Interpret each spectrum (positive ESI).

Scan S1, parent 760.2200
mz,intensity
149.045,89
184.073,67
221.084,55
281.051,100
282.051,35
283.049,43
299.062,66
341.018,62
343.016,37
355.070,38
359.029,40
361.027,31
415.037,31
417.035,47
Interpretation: Fragments with one fitting formula: 149.045 C5H9O5+. Elutes at 22.7 min.

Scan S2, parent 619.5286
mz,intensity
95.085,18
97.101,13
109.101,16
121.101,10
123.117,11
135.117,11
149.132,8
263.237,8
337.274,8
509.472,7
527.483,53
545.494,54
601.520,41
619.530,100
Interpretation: Likely formula C39H70O5 ([M+H]+, ion C39H71O5+). Elutes at 22.4 min.
Fragment ions: 619.530 precursor; 601.520 C39H69O4+ (H2O lost); 545.494 C36H65O3+ (C3H6O2 lost); 527.483 C36H63O2+ (C3H8O3 lost); 509.472 C36H61O+ (C3H10O4 lost); 337.274 C21H37O3+; 263.237 C18H31O+; 149.132 C11H17+; 135.117 C10H15+; 123.117 C9H15+; 121.101 C9H13+; 109.101 C8H13+; 97.101 C7H13+; 95.085 C7H11+

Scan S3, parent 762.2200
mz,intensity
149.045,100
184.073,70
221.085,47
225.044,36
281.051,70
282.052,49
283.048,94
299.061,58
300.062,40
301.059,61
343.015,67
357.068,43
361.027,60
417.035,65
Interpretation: Fragments with one fitting formula: 149.045 C5H9O5+. Elutes at 22.6 min.

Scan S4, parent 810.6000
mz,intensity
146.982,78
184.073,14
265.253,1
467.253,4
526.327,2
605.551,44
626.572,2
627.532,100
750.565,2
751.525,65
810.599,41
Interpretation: Tentative composition C44H86NNaO8P+. This scan alone may not settle the call. Elutes at 22.1 min.
Fragment ions: 810.599 precursor; 751.525 C41H77NaO8P+ (C3H9N lost); 627.532 C39H72NaO4+ (C5H14NO4P lost); 605.551 C39H73O4+; 467.253 C23H41NaO6P+; 146.982 C2H5NaO4P+

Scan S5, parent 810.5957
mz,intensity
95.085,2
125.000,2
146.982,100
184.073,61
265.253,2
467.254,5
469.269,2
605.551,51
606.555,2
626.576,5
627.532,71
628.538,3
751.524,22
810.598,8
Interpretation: Composition C44H86NNaO8P+; not identified further. This scan alone may not settle the call. Elutes at 21.9 min.
Fragment ions: 810.598 precursor; 751.524 C41H77NaO8P+ (C3H9N lost); 627.532 C39H72NaO4+ (C5H14NO4P lost); 605.551 C39H73O4+; 467.254 C23H41NaO6P+; 146.982 C2H5NaO4P+

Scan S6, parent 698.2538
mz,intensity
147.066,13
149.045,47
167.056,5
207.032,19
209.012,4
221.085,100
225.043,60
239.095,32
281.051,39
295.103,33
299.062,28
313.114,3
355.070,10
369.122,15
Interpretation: Fragments with one fitting formula: 149.045 C5H9O5+, 147.066 C6H11O4+. Elutes at 23.0 min.

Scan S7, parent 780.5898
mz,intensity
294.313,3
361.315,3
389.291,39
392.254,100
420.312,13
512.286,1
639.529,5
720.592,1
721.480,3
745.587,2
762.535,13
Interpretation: Tentative composition C45H83NO7P+. Elutes at 22.8 min.

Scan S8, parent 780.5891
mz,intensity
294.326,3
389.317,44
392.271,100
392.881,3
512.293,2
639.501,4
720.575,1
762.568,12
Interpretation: Tentative composition C45H83NO7P+. Elutes at 22.7 min.
Fragment ions: 389.317 C22H46O3P+

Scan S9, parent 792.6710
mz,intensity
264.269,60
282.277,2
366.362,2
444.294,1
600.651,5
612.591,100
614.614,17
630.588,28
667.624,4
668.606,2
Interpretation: Likely the lipid HexCer 42:2;O2 (C48H91NO8, [M+H-H2O]+). Elutes at 23.5 min.
Fragment ions: 667.624 C42H83O5+ (C6H7NO2 lost); 612.591 C38H78NO4+ (C10H12O3 lost); 264.269 C18H34N+

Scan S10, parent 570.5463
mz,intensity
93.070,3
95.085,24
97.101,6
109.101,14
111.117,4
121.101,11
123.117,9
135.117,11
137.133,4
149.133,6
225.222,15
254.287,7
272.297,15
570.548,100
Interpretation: Fragments with one fitting formula: 149.133 C11H17+, 137.133 C10H17+, 135.117 C10H15+, 123.117 C9H15+, 121.101 C9H13+, 111.117 C8H15+, 109.101 C8H13+, 97.101 C7H13+, 95.085 C7H11+, 93.070 C7H9+. Elutes at 22.6 min.

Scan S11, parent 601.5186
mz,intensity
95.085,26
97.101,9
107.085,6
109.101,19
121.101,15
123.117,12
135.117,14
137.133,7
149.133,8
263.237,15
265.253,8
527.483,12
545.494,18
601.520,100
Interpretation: Tentative composition C39H69O4+. Elutes at 22.4 min.
Fragment ions: 601.520 precursor; 545.494 C36H65O3+ (C3H4O lost); 527.483 C36H63O2+ (C3H6O2 lost); 265.253 C18H33O+; 263.237 C18H31O+; 149.133 C11H17+; 137.133 C10H17+; 135.117 C10H15+; 123.117 C9H15+; 121.101 C9H13+; 109.101 C8H13+; 107.085 C8H11+; 97.101 C7H13+; 95.085 C7H11+

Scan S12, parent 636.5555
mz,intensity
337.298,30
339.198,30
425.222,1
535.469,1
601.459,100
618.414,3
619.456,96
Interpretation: Tentative composition C39H74NO5+. This scan alone may not settle the call. Some main peaks are unassigned, so the spectrum may be mixed. Elutes at 22.5 min.

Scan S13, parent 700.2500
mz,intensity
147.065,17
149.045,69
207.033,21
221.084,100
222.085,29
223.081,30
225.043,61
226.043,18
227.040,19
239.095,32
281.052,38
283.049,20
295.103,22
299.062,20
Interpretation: Fragments with one fitting formula: 149.045 C5H9O5+, 147.065 C6H11O4+. Elutes at 23.1 min.

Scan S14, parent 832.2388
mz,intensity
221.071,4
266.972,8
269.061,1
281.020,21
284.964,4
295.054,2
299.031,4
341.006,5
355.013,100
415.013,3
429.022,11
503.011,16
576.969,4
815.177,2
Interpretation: Likely siloxane background ion. This scan alone may not settle the call. Elutes at 23.5 min.

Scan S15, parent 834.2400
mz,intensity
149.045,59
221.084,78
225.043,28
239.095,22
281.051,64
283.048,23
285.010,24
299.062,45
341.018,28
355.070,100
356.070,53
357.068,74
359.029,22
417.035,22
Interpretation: Fragments with one fitting formula: 149.045 C5H9O5+. Elutes at 23.5 min.

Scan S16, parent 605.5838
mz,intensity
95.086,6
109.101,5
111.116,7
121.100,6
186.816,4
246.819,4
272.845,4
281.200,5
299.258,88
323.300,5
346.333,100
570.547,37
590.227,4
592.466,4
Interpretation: Likely inorganic or metal-containing ion. This scan alone may not settle the call. Elutes at 22.6 min.

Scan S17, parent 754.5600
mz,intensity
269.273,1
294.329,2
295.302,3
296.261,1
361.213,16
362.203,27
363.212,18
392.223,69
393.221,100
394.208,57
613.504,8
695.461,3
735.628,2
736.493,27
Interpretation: Candidate ion formulas, none certain: C39H81NO10P+ 0.19. Elutes at 21.9 min.

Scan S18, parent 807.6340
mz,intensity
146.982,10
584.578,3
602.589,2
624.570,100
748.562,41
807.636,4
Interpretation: A weak lead: SM 40:2;O2, C45H89N2O6P, [M+Na]+. Elutes at 22.3 min.
Fragment ions: 807.636 precursor; 748.562 C42H80NNaO6P+ (C3H9N lost); 146.982 C2H5NaO4P+

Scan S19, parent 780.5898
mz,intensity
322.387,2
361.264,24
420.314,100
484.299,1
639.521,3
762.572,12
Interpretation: Tentative composition C45H83NO7P+. Class: Glycerophospholipids. This scan alone may not settle the call. Elutes at 23.0 min.

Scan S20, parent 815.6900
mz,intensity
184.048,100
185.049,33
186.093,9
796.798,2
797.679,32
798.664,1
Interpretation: Tentative composition C47H94N2O6P+. What was isolated is the M+2 isotope of that ion. Elutes at 23.4 min.

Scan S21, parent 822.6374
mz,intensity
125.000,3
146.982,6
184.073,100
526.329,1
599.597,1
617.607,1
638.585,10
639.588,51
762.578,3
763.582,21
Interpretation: A weak lead: PC O-40:5, C48H88NO7P, [M+H]+. Elutes at 22.8 min.
Fragment ions: 639.588 C47H75+ (CH14NO7P lost); 638.585 C43H76NO2+ (C5H13O5P lost); 184.073 C5H15NO4P+

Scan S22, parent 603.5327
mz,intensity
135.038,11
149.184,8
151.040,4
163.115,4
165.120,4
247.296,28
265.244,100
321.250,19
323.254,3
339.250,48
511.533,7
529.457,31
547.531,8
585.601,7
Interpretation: Tentative composition C39H71O4+. This scan alone may not settle the call. Some main peaks are unassigned, so the spectrum may be mixed. Elutes at 23.3 min.

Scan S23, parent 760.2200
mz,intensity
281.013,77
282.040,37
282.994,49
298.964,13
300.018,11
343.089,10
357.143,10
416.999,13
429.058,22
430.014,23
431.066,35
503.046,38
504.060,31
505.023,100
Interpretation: Likely siloxane background ion. This scan alone may not settle the call. Elutes at 22.8 min.

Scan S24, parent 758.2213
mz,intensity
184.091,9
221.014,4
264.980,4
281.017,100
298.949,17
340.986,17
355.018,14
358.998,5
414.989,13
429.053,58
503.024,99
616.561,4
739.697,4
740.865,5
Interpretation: Likely siloxane background ion. This scan alone may not settle the call. Elutes at 22.8 min.

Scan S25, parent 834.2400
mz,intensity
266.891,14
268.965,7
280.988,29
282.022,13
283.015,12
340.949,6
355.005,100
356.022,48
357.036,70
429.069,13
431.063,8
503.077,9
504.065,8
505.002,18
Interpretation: Likely siloxane background ion. This scan alone may not settle the call. Elutes at 23.4 min.

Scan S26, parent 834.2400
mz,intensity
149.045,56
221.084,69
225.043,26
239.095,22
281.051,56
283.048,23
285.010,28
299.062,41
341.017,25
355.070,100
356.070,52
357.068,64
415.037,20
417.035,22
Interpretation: Fragments with one fitting formula: 149.045 C5H9O5+. Elutes at 23.4 min.

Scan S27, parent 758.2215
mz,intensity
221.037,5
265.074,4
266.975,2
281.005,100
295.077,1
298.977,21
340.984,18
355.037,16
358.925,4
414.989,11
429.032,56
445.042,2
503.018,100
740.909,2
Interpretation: Likely siloxane background ion. This scan alone may not settle the call. Elutes at 22.5 min.

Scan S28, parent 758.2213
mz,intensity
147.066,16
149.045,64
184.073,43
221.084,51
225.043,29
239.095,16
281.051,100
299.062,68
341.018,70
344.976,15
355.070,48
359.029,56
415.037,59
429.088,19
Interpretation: Fragments with one fitting formula: 149.045 C5H9O5+, 147.066 C6H11O4+. Elutes at 22.8 min.

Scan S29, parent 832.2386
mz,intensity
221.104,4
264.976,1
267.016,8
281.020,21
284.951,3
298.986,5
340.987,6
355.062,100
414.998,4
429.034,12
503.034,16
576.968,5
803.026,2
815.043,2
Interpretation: Likely siloxane background ion. This scan alone may not settle the call. Elutes at 23.4 min.

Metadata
Organism: Homo sapiens
Instrument: LTQ Velos ETD
Run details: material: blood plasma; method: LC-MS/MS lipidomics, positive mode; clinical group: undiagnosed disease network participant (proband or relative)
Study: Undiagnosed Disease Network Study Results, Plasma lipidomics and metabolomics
